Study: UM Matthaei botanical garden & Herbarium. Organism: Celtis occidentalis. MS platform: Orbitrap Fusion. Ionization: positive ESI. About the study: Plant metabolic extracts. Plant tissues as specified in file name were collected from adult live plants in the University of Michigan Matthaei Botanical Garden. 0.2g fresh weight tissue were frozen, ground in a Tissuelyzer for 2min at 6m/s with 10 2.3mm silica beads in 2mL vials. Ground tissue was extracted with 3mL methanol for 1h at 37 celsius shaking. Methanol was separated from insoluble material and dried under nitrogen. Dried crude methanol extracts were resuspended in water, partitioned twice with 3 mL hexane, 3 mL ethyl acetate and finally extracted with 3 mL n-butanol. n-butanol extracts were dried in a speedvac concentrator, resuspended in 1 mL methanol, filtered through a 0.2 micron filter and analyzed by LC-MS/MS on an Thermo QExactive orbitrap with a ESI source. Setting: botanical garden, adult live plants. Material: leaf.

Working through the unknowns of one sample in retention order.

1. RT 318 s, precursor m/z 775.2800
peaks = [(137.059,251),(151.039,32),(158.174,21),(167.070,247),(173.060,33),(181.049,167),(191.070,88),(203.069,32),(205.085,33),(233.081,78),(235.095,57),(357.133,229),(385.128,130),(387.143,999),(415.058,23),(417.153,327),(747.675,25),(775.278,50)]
Ion formula probably C37H44N4NaO13+. This ion alone may not settle the call. Confidence 0.51.
Peaks: 137.059 C8H9O2+; 167.070 C9H11O3+; 191.070 C11H11O3+; 775.278 C37H44N4NaO13+ precursor

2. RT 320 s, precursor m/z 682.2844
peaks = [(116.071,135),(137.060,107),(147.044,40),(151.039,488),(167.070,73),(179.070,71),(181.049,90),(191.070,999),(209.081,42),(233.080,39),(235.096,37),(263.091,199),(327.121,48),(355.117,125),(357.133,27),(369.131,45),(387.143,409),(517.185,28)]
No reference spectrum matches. Tentative formulas, best first: C29H49NO15P+ 0.25; C36H44NO12+ 0.14. By mass alone: 116.071 C5H10NO2+.

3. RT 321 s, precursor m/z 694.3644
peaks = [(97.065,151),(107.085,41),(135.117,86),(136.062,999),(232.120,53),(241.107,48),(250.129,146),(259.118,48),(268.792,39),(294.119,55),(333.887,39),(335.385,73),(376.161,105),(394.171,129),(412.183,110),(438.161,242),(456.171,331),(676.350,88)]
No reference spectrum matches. Formula: undetermined. By mass alone: 135.117 C10H15+, 97.065 C6H9O+.

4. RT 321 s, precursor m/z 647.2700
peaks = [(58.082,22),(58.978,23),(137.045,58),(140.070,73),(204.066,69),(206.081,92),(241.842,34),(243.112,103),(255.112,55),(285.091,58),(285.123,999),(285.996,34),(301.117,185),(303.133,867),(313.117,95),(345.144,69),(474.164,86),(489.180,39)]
The ion is C33H43O13+. This scan alone may not settle the call. Some main peaks are unassigned, so the spectrum may be mixed.

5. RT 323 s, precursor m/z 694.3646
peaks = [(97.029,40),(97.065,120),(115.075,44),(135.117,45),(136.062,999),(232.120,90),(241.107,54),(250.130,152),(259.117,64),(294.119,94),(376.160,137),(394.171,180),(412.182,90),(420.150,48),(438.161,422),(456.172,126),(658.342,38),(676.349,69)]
Ion formula probably C32H56NO15+. This scan alone may not settle the call. Confidence 0.82.
Peaks: 97.065 C6H9O+; 115.075 C6H11O2+; 135.117 C10H15+; 241.107 C12H17O5+; 250.130 C10H20NO6+; 259.117 C12H19O6+; 294.119 C11H20NO8+; 376.160 C16H26NO9+; 394.171 C16H28NO10+; 412.182 C16H30NO11+; 420.150 C17H26NO11+; 438.161 C17H28NO12+; 456.172 C17H30NO13+

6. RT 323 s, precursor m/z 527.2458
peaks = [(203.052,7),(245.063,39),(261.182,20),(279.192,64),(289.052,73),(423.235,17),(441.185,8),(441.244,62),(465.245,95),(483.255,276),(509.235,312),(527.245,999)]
Likely formula C24H40O11 ([M+Na]+, ion C24H40NaO11+). Confidence 0.74.
Peaks: 245.063 C8H14NaO7+; 261.182 C15H26NaO2+; 279.192 C15H28NaO3+; 289.052 C9H14NaO9+; 423.235 C21H36NaO7+ (C3H4O4 lost); 441.244 C21H38NaO8+ (C3H2O3 lost); 465.245 C23H38NaO8+ (CH2O3 lost); 483.255 C23H40NaO9+ (CO2 lost); 509.235 C24H38NaO10+ (H2O lost); 527.245 C24H40NaO11+ precursor

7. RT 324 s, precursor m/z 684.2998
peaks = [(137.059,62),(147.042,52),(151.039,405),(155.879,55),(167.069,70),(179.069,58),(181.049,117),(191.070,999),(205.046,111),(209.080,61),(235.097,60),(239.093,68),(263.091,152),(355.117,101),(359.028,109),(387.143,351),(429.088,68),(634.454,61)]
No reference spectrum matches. Tentative formulas, best first: C34H47NNaO12+ 0.10.

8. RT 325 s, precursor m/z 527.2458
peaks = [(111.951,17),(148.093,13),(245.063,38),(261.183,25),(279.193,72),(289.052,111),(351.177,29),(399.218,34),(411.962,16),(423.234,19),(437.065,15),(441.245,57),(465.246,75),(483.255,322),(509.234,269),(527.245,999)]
Likely formula C24H40O11 ([M+Na]+, ion C24H40NaO11+). Confidence 0.73.
Peaks: 245.063 C8H14NaO7+; 261.183 C15H26NaO2+; 279.193 C15H28NaO3+; 289.052 C9H14NaO9+; 351.177 C17H28NaO6+ (C7H12O5 lost); 423.234 C21H36NaO7+ (C3H4O4 lost); 441.245 C21H38NaO8+ (C3H2O3 lost); 465.246 C23H38NaO8+ (CH2O3 lost); 483.255 C23H40NaO9+ (CO2 lost); 509.234 C24H38NaO10+ (H2O lost); 527.245 C24H40NaO11+ precursor
